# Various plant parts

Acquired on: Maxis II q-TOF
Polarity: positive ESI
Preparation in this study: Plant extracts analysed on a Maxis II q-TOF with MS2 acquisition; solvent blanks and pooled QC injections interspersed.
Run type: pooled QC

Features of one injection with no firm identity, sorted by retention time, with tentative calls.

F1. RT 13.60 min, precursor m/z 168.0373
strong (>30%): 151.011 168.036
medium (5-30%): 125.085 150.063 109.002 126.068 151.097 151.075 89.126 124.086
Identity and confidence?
Losses from the precursor: NH3 to 151.011.

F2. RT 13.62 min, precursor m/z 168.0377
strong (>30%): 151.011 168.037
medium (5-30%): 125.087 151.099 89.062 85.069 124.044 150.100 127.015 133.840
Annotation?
Formula candidates: C4H7N3NaO3+ 0.12. Losses from the precursor: NH3 to 151.011.

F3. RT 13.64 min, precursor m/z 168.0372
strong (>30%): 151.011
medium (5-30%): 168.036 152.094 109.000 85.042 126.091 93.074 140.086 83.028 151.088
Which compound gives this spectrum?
Losses from the precursor: NH3 to 151.011.

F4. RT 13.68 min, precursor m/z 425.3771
strong (>30%): 425.377 [precursor]
medium (5-30%): 271.238 285.258 [C21H33+] 217.193 [C16H25+] 407.367 [C30H47+ loss of H2O] 191.176 423.360 161.130 109.100 [C8H13+] 203.179 [C15H23+]
Annotation?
The ion is C30H49O+.
Candidates, with the chance of each: Protopanaxadiol, CC(C)=CCCC(C)(O)C1CCC2(C)C1C(O)CC1C3(C)CCC(O)C(C)(C)C3CCC12C as [M+H-2H2O]+, p=0.16; CC1(C)CCC2(C)CCC3(C)C(=CC=C4C5(C)CCC(O)C(C)(C)C5CCC43C)C2C1 as [M+H]+, p=0.05; Dammara-20(21),24-diene-3-one, C=C(CCC=C(C)C)C1CCC2(C)C1CCC1C3(C)CCC(=O)C(C)(C)C3CCC12C as [M+H]+, p=0.04; C=C(C)C1CCC2(C)C1CCC1(C)C2CCC2C3(C)CCC(=O)C(C)(C)C3CCC21C as [M+H]+, p=0.03; other, p=0.72

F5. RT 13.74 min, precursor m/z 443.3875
strong (>30%): 443.388 [precursor] 425.377 [C30H49O+ loss of H2O] 191.179 [C14H23+] 109.102 [C8H13+] 441.370 301.250 [C21H33O+] 191.144 [C13H19O+] 149.133 [C11H17+] 426.382 137.134
Which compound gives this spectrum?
Ion C30H51O2+, likely [M+H]+ of C30H50O2; structure open. A better scan would help confirm this.

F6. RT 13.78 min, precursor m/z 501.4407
strong (>30%): 425.377 [C30H49O+ loss of C2H8N2O] 465.370
medium (5-30%): 203.179 [C15H23+] 466.372 443.387 [C30H51O2+ loss of C2H6N2] 191.180 [C14H23+] 426.379 423.365 [C30H47O+ loss of C2H10N2O] 247.206 [C17H27O+] 191.142 [C13H19O+]
Which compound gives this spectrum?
Tentative composition C32H57N2O2+. This ion alone may not settle the call.

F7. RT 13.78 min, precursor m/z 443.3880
strong (>30%): 425.377 [C30H49O+ loss of H2O] 443.389 [precursor] 191.179 [C14H23+] 426.381 165.092 [C10H13O2+] 123.117 [C9H15+] 109.101 [C8H13+] 137.133 [C10H17+] 193.156 [C13H21O+]
medium (5-30%): 177.125 [C12H17O+]
Annotation?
The ion is C30H51O2+. A better scan would help confirm this.

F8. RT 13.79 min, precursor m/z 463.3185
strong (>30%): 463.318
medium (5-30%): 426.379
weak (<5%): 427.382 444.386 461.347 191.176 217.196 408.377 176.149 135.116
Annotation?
The ion is C29H44NaO3+. This ion alone may not settle the call.
